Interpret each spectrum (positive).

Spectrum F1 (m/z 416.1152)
# ABUNDANT (>33%)
398.104 [C15H21NNaO10+ (H2O lost)], 416.115 [C15H23NNaO11+ (precursor)]
# LESS ABUNDANT (8-33%)
81.070 [C6H9+], 119.085 [C9H11+], 276.084 [C12H15NNaO5+ (C3H8O6 lost)], 295.078 [C12H16NaO7+ (C3H7NO4 lost)], 356.096 [C13H19NNaO9+ (C2H4O2 lost)], 380.095
# LOW ABUNDANCE (<8%)
79.054 [C6H7+], 250.250, 336.103, 388.953
Call: C15H23NNaO11+; most likely C15H23NO11 as [M+Na]+. No structure assigned. Another ion of the same compound would help confirm this. Confidence 0.89. Retention time: 516 s.

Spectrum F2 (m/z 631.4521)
# ABUNDANT (>33%)
631.453 [C36H64NaO7+ (precursor)]
# LESS ABUNDANT (8-33%)
81.070 [C6H9+], 333.201, 335.218 [C18H32NaO4+]
# LOW ABUNDANCE (<8%)
55.054 [C4H7+], 67.054 [C5H7+], 69.070 [C5H9+], 83.085 [C6H11+], 91.068, 95.085 [C7H11+], 190.230, 279.232 [C18H31O2+], 297.242 [C18H33O3+], 319.224 [C18H32NaO3+]
Call: Tentative composition C36H64NaO7+. Confidence 0.54. Retention time: 517 s.

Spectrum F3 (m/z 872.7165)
# ABUNDANT (>33%)
55.054 [C4H7+], 67.054 [C5H7+], 69.070 [C5H9+], 81.070 [C6H9+], 83.085 [C6H11+], 93.070 [C7H9+], 95.085 [C7H11+], 109.101 [C8H13+], 121.101 [C9H13+], 253.215 [C16H29O2+], 279.231 [C18H31O2+], 297.241 [C18H33O3+], 567.461 [C34H63O6+]
# LESS ABUNDANT (8-33%)
271.226 [C16H31O3+]
Call: Tentative composition C50H98NO10+. Retention time: 517 s.

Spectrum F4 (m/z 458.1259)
# ABUNDANT (>33%)
115.036 [C3H8NaO3+], 336.103, 337.087, 440.113, 458.125 [C17H25NNaO12+ (precursor)]
# LESS ABUNDANT (8-33%)
67.054 [C5H7+], 81.070 [C6H9+], 98.984, 134.060 [C8H8NO+], 223.915, 276.085, 277.067 [C12H14NaO6+ (C5H11NO6 lost)], 285.239, 419.453
Call: C17H25NNaO12+; most likely C17H25NO12 as [M+Na]+. No structure assigned. Another ion of the same compound would help confirm this. Confidence 0.86. Retention time: 518 s.

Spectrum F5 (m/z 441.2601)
# ABUNDANT (>33%)
98.984 [H4O4P+], 155.010 [C3H8O5P+]
# LESS ABUNDANT (8-33%)
57.034 [C3H5O+], 69.070 [C5H9+], 173.021 [C3H10O6P+], 229.047 [C6H14O7P+]
# LOW ABUNDANCE (<8%)
55.054 [C4H7+], 57.070 [C4H9+], 81.070 [C6H9+], 83.085 [C6H11+], 95.085 [C7H11+], 97.101 [C7H13+], 109.102, 111.117 [C8H15+]
Call: Tentatively the lipid LPG O-14:1 (C20H41O8P, [M+H]+). Confidence 0.64. Retention time: 520 s.

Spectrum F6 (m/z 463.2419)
# ABUNDANT (>33%)
463.241 [C20H41NaO8P+ (precursor)]
# LESS ABUNDANT (8-33%)
165.090 [C10H13O2+], 176.992 [C3H7NaO5P+], 195.003 [C3H9NaO6P+], 251.028 [C6H13NaO7P+], 371.195 [C17H33NaO5P+ (C3H8O3 lost)]
# LOW ABUNDANCE (<8%)
67.054 [C5H7+], 69.070 [C5H9+], 81.070 [C6H9+], 95.086 [C7H11+], 100.054, 129.056, 336.391, 351.780
Call: Probably LPG O-14:1, C20H41O8P, as [M+Na]+. Confidence 0.71. Retention time: 520 s.

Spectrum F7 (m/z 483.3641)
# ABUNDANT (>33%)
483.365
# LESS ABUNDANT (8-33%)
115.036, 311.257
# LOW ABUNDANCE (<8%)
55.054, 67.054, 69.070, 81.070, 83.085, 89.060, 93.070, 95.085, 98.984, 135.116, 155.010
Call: Fragments with one fitting formula: 135.116 C10H15+, 95.085 C7H11+, 93.070 C7H9+, 89.060 C4H9O2+, 83.085 C6H11+, 81.070 C6H9+, 69.070 C5H9+, 67.054 C5H7+, 55.054 C4H7+. Tentative formulas, best first: C26H52NaO6+, score 0.18. Retention time: 522 s.

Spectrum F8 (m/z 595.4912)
# ABUNDANT (>33%)
67.054 [C5H7+], 81.070 [C6H9+], 95.085 [C7H11+], 109.101 [C8H13+]
# LESS ABUNDANT (8-33%)
55.054 [C4H7+], 69.070 [C5H9+], 79.054 [C6H7+], 83.085 [C6H11+], 93.070 [C7H9+], 121.101 [C9H13+], 123.117 [C9H15+], 261.220 [C18H29O+], 279.232 [C18H31O2+], 297.241 [C18H33O3+]
Call: Tentative composition C36H67O6+. Retention time: 522 s.

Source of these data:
Source: Mus musculus
MS platform: Q Exactive
Extract: 70% methanol
Material: feces
Genotype: wild type
Dataset: BAAT knockout mouse metabolome
Repository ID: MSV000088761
